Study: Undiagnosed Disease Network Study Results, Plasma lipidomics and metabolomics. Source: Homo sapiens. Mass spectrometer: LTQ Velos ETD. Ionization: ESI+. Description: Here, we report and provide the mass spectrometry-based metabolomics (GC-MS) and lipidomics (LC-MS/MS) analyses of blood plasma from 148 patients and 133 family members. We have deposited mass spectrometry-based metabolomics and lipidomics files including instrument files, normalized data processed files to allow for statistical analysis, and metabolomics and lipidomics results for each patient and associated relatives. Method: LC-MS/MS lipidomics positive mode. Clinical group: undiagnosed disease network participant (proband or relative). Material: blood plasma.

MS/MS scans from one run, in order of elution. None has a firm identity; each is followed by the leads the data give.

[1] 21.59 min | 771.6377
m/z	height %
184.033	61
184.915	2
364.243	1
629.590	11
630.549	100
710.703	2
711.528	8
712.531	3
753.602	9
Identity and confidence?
Probably SM 39:2;O2, C44H87N2O6P, as [M+H]+. This scan alone may not settle the call.

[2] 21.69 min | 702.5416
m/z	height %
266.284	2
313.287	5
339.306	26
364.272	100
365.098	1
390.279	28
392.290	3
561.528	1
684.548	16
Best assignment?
The ion is C39H77NO7P+. This scan alone may not settle the call.

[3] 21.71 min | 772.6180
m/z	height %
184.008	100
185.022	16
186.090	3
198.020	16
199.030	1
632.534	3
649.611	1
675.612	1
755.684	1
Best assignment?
Probably PE 39:0, C44H88NO8P, as [M+H-H2O]+.

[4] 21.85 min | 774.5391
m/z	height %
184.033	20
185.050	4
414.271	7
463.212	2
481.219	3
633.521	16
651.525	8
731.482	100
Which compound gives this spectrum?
Tentative composition C43H78NNaO7P+. This scan alone may not settle the call.

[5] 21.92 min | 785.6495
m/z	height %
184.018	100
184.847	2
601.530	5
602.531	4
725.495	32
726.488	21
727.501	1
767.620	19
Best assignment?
Tentative composition C45H90N2O6P+. This scan alone may not settle the call.

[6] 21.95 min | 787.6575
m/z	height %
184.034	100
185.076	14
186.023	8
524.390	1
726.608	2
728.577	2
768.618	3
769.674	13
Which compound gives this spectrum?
Tentative composition C45H90N2O6P+. What was isolated is the M+2 isotope of that ion.

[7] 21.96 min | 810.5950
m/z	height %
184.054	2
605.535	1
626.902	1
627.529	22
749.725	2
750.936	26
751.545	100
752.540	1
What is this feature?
The ion is C44H86NNaO8P+. This scan alone may not settle the call.

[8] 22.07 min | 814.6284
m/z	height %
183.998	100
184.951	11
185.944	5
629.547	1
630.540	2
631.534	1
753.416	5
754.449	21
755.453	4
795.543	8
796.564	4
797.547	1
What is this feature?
Tentative composition C46H89NO8P+. This scan alone may not settle the call. Some main peaks are unassigned, so the spectrum may be mixed.

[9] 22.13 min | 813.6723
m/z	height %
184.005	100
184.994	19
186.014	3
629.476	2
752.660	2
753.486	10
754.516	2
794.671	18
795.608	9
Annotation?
Tentative composition C45H93N2NaO6P+. What was isolated is the M+2 isotope of that ion.

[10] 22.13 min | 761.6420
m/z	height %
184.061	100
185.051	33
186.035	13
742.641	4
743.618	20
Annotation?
Tentative composition C43H88N2O6P+. What was isolated is the M+2 isotope of that ion.

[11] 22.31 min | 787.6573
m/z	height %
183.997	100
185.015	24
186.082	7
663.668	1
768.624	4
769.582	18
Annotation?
Tentative composition C45H90N2O6P+. What was isolated is the M+2 isotope of that ion.

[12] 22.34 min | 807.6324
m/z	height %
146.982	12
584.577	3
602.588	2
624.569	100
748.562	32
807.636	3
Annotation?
A weak lead: SM 40:2;O2, C45H89N2O6P, [M+Na]+.
Peak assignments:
- 146.982 C2H5NaO4P+
- 748.562 C42H80NNaO6P+
- 807.636 C45H89N2NaO6P+ precursor

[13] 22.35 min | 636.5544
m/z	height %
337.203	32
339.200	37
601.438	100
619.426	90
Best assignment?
Tentative composition C39H74NO5+. This scan alone may not settle the call. Some main peaks are unassigned, so the spectrum may be mixed.

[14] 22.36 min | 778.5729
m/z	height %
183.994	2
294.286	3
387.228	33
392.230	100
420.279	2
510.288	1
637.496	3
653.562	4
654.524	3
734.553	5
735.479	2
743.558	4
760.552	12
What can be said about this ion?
The ion is C45H81NO7P+. Likely class: Glycerophospholipids. This scan alone may not settle the call.
Peak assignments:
- 387.228 C20H36O5P+

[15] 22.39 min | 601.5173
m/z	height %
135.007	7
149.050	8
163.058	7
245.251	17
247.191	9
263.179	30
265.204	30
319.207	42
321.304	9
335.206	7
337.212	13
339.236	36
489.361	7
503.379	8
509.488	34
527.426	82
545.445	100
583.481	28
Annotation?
Tentative composition C39H69O4+. This scan alone may not settle the call. Some main peaks are unassigned, so the spectrum may be mixed.

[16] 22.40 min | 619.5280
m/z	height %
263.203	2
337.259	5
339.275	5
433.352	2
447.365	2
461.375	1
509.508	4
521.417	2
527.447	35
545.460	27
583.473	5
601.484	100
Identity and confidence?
Tentative composition C39H71O5+. Another ion of the same compound would help confirm this. Some main peaks are unassigned, so the spectrum may be mixed.

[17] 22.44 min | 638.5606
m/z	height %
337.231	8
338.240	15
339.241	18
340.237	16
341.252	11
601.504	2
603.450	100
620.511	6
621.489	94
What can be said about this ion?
Likely inorganic or metal-containing ion. This scan alone may not settle the call.

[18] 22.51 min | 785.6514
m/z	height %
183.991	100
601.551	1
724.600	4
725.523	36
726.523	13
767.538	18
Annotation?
Tentative composition C45H90N2O6P+. This scan alone may not settle the call.

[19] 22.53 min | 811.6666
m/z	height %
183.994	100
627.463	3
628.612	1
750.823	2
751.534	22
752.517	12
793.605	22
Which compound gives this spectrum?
Probably SM 42:3;O2, C47H91N2O6P, as [M+H]+. This scan alone may not settle the call.

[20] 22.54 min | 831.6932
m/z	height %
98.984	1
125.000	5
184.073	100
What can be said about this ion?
Ion C47H96N2O7P+, likely [M+H]+ of C47H95N2O7P; structure open.
Peak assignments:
- 125.000 C2H6O4P+
- 184.073 C5H15NO4P+

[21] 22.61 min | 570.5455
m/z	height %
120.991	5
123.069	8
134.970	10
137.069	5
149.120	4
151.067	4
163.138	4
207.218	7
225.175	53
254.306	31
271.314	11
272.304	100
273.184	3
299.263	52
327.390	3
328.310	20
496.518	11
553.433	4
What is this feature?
Tentative composition C35H72NO4+. This scan alone may not settle the call. Some main peaks are unassigned, so the spectrum may be mixed.

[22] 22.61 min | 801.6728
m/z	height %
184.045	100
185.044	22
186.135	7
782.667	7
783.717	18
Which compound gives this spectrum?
Tentative composition C46H92N2O6P+. What was isolated is the M+2 isotope of that ion.

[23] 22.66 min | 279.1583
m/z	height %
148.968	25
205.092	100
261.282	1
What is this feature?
Tentative composition C16H23O4+. Some main peaks are unassigned, so the spectrum may be mixed.

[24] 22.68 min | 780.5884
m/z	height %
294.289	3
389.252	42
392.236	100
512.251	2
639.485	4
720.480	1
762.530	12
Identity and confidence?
Tentative composition C45H83NO7P+.

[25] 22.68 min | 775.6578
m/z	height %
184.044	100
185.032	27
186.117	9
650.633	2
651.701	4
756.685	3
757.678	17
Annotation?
A weak lead: PE-Cer 42:1;O2, C44H89N2O6P, [M+H]+. What was isolated is the M+2 isotope of that ion.
